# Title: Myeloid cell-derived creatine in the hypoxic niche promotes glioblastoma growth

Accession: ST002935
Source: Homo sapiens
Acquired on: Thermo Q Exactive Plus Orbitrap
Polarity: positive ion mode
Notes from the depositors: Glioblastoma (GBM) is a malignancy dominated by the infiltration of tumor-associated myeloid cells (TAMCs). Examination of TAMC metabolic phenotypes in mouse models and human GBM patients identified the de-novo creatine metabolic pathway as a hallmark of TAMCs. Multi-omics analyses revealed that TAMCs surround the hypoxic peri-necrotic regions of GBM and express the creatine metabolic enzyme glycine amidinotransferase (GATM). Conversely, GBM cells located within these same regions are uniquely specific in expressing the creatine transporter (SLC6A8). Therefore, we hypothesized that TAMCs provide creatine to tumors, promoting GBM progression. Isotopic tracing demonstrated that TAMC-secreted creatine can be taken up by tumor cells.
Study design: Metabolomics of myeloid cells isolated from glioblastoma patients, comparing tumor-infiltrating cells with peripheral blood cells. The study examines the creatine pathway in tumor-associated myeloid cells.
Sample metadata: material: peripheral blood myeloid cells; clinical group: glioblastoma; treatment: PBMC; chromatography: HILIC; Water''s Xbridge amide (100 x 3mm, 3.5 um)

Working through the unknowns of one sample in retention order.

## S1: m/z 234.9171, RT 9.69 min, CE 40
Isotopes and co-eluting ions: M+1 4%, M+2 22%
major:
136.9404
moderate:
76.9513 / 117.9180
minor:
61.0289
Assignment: Likely inorganic or metal-containing ion.

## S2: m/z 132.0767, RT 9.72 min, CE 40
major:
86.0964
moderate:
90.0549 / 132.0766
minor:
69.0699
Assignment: Ion formula C4H10N3O2+; adduct and structure open. Much of the strong signal is not assigned to this ion. The spectrum may be mixed.

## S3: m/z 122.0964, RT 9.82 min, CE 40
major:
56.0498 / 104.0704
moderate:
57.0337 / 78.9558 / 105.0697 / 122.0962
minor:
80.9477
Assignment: Ion formula C8H12N+; adduct and structure open. The spectrum may be mixed.

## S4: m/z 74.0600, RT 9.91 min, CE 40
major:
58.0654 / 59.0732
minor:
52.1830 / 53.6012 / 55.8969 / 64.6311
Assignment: Ion formula C3H8NO+; adduct and structure open.

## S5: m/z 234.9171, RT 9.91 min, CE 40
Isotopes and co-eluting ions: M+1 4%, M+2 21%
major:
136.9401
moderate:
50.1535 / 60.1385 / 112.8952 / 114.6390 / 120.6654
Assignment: Probably not a sample metabolite as such: salt cluster ion, C2H6O6PK2+.

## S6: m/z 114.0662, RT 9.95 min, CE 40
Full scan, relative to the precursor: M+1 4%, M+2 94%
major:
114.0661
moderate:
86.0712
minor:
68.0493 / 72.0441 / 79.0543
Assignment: Likely formula C4H7N3O ([M+H]+, ion C4H8N3O+).
Peaks:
  114.0661 = C4H8N3O+ (precursor)
  86.0712 = C3H8N3+
  72.0441 = C3H6NO+
Structure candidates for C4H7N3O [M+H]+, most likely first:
  Creatinine, Cn1cc(O)nc1N, p=14%
  not listed, p=86%

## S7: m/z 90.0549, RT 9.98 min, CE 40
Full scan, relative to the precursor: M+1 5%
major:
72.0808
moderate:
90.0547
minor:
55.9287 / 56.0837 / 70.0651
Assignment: Ion formula C3H8NO2+; adduct and structure open. Much of the strong signal is not assigned to this ion.

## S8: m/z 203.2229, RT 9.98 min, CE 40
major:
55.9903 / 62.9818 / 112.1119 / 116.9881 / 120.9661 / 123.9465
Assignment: Ion formula C10H27N4+; adduct and structure open. This scan alone may not settle the call. Much of the strong signal is not assigned to this ion. The spectrum may be mixed.

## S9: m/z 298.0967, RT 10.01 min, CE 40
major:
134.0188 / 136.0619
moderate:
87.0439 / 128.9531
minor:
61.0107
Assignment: Tentatively 5'-methylthioadenosine, CSCC1OC(n2cnc3c(N)ncnc32)C(O)C1O or a related isomer (C11H15N5O3S, [M+H]+).
Peaks:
  136.0619 = C5H6N5+
  134.0188 = C8H6S+•
  87.0439 = C4H7O2+
  61.0107 = C2H5S+
Structure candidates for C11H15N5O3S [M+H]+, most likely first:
  5'-methylthioadenosine, CSCC1OC(n2cnc3c(N)ncnc32)C(O)C1O, p=30%
  not listed, p=70%

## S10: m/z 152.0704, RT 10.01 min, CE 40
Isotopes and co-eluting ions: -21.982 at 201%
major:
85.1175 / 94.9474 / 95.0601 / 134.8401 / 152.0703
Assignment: Ion formula probably C8H10NO2+.

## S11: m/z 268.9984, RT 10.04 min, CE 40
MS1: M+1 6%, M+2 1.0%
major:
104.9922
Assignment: Probably not a sample metabolite as such: salt cluster ion, C6H9O6Na4+. This scan alone may not settle the call.

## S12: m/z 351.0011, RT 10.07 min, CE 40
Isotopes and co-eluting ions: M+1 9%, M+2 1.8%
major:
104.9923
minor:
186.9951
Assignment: Probably not a sample metabolite as such: salt cluster ion, C8H12O8Na5+.

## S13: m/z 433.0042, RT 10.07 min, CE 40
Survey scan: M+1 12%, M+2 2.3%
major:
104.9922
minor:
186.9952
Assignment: Probably not a sample metabolite as such: salt cluster ion, C10H15O10Na6+.

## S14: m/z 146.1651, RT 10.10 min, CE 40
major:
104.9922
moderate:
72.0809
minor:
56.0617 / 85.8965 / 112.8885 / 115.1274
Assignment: Ion formula C7H20N3+; adduct and structure open. This scan alone may not settle the call. Much of the strong signal is not assigned to this ion. The spectrum may be mixed.

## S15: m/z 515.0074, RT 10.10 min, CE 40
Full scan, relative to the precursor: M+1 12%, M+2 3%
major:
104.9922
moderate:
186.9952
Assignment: Probably not a sample metabolite as such: salt cluster ion, C12H18O12Na7+.

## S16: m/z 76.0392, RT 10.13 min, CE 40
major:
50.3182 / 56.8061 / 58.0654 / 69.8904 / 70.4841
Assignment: Ion formula C2H6NO2+; adduct and structure open. This scan alone may not settle the call. Much of the strong signal is not assigned to this ion.

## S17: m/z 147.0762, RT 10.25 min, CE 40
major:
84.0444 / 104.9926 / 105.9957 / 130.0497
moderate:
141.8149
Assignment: [M+H]+ of C5H10N2O3; best candidate, uncertain: Glutamine, NC(=O)CCC(N)C(=O)O. Likely class: Carboxylic acids and derivatives. This scan alone may not settle the call. The spectrum may be mixed.
Peaks:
  130.0497 = C5H8NO3+
  84.0444 = C4H6NO+
Structure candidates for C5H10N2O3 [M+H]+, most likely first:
  Glutamine, NC(=O)CCC(N)C(=O)O, p=63%
  not listed, p=37%

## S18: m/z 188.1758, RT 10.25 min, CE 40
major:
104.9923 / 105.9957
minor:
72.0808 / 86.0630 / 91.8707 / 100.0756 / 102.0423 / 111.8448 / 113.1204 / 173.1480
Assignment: Ion formula probably C9H22N3O+. Much of the strong signal is not assigned to this ion. The spectrum may be mixed.

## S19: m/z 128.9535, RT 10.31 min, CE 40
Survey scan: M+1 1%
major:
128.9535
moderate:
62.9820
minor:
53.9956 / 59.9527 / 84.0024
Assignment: Likely inorganic or metal-containing ion.

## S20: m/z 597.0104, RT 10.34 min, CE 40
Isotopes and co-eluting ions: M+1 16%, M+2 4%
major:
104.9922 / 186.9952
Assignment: Probably not a sample metabolite as such: salt cluster ion, C14H21O14Na8+.

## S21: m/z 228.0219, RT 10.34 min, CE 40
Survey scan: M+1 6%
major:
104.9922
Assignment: Probably not a sample metabolite as such: salt cluster ion, C6H9NO4Na3+. This scan alone may not settle the call.

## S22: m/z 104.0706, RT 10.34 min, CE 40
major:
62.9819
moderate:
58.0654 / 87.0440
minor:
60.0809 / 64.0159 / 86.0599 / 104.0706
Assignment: Likely formula C4H9NO2 ([M+H]+, ion C4H10NO2+). Much of the strong signal is not assigned to this ion. The spectrum may be mixed.

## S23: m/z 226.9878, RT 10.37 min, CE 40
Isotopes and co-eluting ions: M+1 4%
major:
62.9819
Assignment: Probably not a sample metabolite as such: salt cluster ion, C4H7O5Na4+.

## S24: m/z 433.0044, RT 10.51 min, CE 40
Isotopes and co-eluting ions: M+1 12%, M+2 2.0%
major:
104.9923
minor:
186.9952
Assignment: Probably not a sample metabolite as such: salt cluster ion, C10H15O10Na6+.

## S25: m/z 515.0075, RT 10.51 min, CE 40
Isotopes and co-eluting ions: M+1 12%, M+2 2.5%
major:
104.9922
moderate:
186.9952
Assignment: Probably not a sample metabolite as such: salt cluster ion, C12H18O12Na7+.

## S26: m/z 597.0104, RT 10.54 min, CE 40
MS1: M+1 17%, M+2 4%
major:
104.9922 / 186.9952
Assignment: Probably not a sample metabolite as such: salt cluster ion, C14H21O14Na8+.

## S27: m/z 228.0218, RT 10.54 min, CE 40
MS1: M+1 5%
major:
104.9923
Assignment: Probably not a sample metabolite as such: salt cluster ion, C6H9NO4Na3+.

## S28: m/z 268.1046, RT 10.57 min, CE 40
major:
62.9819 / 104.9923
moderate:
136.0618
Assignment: Likely Adenosine, Nc1ncnc2c1ncn2C1OC(CO)C(O)C1O or a close isomer (C10H13N5O4, [M+H]+).
Peaks:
  136.0618 = C5H6N5+
Structure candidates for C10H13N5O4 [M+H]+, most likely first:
  Adenosine, Nc1ncnc2c1ncn2C1OC(CO)C(O)C1O, p=36%
  not listed, p=64%

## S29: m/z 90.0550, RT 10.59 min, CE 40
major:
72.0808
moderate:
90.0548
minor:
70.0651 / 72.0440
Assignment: Ion formula C3H8NO2+; adduct and structure open. Much of the strong signal is not assigned to this ion.

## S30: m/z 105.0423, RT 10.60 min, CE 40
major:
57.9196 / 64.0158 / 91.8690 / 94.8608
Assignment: Ion formula probably C4H6N2Na+. Much of the strong signal is not assigned to this ion. The spectrum may be mixed.

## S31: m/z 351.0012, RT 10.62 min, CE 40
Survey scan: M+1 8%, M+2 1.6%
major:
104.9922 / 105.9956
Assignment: Probably not a sample metabolite as such: salt cluster ion, C8H12O8Na5+.

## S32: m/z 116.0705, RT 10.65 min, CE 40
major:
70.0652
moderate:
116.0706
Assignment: Ion formula C5H10NO2+; adduct and structure open. This scan alone may not settle the call.
Peaks:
  116.0706 = C5H10NO2+ (precursor)
  70.0652 = C4H8N+

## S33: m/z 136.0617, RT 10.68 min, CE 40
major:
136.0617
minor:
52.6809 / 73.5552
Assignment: Ion formula probably C5H6N5+. This scan alone may not settle the call.

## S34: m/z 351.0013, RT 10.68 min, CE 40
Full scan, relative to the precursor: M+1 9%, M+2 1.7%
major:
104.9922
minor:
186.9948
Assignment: Probably not a sample metabolite as such: salt cluster ion, C8H12O8Na5+.
